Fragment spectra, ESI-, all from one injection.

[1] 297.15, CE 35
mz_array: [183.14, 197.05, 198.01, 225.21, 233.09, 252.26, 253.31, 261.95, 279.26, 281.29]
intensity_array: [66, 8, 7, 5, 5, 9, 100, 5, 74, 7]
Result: Ion formula probably C16H25O3S-. This spectrum alone may not be enough to confirm it. The spectrum may be mixed. Retention 5396 s.

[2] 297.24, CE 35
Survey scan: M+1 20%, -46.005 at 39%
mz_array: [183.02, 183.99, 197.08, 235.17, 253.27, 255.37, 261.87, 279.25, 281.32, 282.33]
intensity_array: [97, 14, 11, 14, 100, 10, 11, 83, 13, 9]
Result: Ion formula probably C18H33O3-. This scan alone may not settle the call. Retention 5412 s.

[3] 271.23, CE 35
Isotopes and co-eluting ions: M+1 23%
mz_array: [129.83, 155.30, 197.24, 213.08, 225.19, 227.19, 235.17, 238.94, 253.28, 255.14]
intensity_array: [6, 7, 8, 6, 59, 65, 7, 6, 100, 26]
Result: Ion formula probably C16H31O3-. This spectrum alone may not be enough to confirm it. Retention 5321 s.

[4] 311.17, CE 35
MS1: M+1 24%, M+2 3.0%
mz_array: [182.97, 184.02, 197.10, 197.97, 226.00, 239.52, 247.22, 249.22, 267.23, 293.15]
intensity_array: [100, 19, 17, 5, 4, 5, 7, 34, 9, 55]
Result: Ion formula probably C17H27O3S-. This spectrum alone may not be enough to confirm it. Retention 5402 s.

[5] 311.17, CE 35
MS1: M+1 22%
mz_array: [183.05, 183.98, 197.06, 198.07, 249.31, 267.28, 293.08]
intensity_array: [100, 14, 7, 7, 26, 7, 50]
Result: Ion formula probably C17H27O3S-. This spectrum alone may not be enough to confirm it. Retention 5372 s.

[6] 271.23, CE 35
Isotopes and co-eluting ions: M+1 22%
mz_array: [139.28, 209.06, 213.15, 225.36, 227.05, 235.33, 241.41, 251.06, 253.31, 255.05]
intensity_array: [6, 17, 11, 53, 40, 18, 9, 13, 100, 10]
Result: Ion formula probably C16H31O3-. This spectrum alone may not be enough to confirm it. Retention 5379 s.

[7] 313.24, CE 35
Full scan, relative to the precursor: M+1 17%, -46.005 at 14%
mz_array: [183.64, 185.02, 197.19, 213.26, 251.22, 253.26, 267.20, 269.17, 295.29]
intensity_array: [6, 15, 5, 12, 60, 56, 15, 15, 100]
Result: Ion formula probably C18H33O4-. This spectrum alone may not be enough to confirm it. Retention 5402 s.

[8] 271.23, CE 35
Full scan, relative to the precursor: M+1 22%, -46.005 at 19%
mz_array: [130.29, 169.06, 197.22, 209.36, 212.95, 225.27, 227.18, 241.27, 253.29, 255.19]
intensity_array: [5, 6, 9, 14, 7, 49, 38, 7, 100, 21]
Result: Ion formula probably C16H31O3-. This spectrum alone may not be enough to confirm it. Retention 5409 s.

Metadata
Instrument: LTQ-FT (Thermo Fisher Scientific)
Run details: blank or medium control
Title: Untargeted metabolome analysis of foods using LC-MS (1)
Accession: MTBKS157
